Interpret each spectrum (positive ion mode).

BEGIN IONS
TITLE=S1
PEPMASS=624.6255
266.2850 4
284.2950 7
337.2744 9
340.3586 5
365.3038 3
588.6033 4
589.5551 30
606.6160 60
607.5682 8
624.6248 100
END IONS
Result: A weak lead: Cer 40:0;O2, C40H81NO3, [M+H]+. Confidence 0.62. Observed at 8.6 min.

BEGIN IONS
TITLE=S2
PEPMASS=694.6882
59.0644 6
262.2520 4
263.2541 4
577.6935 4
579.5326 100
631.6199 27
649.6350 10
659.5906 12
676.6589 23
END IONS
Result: Likely inorganic or metal-containing ion. Confidence 0.80. Observed at 8.6 min.

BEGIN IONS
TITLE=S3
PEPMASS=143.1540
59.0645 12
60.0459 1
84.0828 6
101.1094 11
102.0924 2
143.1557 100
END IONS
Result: Best ion formula, uncertain: C8H19N2+. The call may need more than this one scan. Observed at 8.6 min.

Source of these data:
Source: Mus musculus
Run details: health: diabetic; genotype: db/db; material: kidney; enos background: +/+
Title: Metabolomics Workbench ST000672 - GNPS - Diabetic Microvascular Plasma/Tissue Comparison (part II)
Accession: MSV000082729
